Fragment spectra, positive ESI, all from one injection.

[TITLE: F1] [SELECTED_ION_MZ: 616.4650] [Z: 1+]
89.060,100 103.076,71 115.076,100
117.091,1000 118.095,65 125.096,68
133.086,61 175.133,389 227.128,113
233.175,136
Tentatively PPG (10), CC(O)COC(C)COC(C)COC(C)COC(C)COC(C)COC(C)COC(C)COC(C)COC(C)CO (C30H62O11, [M+NH4]+). tR 4.5 min.
Fragment ions: 89.060 = C4H9O2+; 103.076 = C5H11O2+; 115.076 = C6H11O2+; 117.091 = C6H13O2+; 125.096 = C8H13O+; 175.133 = C9H19O3+; 227.128 = C12H19O4+; 233.175 = C12H25O4+
Candidates for C30H62O11 [M+NH4]+, with the chance of each: 0.66 PPG (10), CC(O)COC(C)COC(C)COC(C)COC(C)COC(C)COC(C)COC(C)COC(C)COC(C)CO; 0.07 CC(O)COC(C)COC(C)COC(C)COC(C)COCC(C)OCC(C)OCC(C)OCC(C)OCC(C)O; 0.27 other

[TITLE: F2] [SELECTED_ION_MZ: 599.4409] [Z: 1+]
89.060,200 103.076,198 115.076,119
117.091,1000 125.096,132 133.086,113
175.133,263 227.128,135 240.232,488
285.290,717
Low-mass fragments fit 125.096 C8H13O+, 117.091 C6H13O2+, 115.076 C6H11O2+, 103.076 C5H11O2+, 89.060 C4H9O2+. Formula: undetermined. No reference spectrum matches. tR 4.5 min.

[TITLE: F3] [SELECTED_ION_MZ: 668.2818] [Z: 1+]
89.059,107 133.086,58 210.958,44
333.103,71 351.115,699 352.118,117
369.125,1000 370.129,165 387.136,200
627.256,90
Low-mass fragments fit 89.059 C4H9O2+. Formula: undetermined. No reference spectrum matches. tR 4.5 min.

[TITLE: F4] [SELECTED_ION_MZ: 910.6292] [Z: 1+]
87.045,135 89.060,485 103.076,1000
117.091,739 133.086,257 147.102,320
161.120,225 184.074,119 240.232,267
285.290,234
Low-mass fragments fit 147.102 C7H15O3+, 117.091 C6H13O2+, 103.076 C5H11O2+, 89.060 C4H9O2+, 87.045 C4H7O2+. Formula: undetermined. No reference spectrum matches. tR 4.5 min.

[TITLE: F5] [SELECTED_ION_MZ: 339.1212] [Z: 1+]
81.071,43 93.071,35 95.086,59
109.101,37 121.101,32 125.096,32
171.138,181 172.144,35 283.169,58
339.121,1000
The ion is C20H19O5+. This ion alone may not settle the call. tR 4.5 min.

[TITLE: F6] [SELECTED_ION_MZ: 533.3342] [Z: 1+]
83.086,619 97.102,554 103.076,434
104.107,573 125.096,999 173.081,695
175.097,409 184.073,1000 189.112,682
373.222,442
Low-mass fragments fit 125.096 C8H13O+, 104.107 C5H14NO+, 103.076 C5H11O2+, 97.102 C7H13+, 83.086 C6H11+. Tentative formulas, best first: C26H50N2O7P+, score 0.37; C28H45N4O6+, score 0.25. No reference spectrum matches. tR 4.6 min.

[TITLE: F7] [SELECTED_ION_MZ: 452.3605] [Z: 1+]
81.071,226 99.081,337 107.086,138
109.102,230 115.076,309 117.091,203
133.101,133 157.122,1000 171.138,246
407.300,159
Low-mass fragments fit 157.122 C9H17O2+, 117.091 C6H13O2+, 115.076 C6H11O2+, 109.102 C8H13+, 107.086 C8H11+, 99.081 C6H11O+, 81.071 C6H9+. Formula: undetermined. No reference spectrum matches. tR 4.6 min.

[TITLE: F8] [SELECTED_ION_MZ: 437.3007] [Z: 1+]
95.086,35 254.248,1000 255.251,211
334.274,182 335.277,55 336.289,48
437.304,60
Tentative formulas, best first: C24H41N2O5+, score 0.59. If C24H41N2O5+: main product ions: 336.289 C21H38NO2+, 334.274 C21H36NO2+, 254.248 C16H32NO+. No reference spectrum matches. tR 4.6 min.

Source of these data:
Listed for the study as a whole: Homo sapiens, environmental samples
MS platform: Orbitrap (Q-Exactive)
Study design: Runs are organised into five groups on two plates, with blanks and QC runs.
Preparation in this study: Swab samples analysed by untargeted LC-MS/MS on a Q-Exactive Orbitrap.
Sample metadata: material: swab
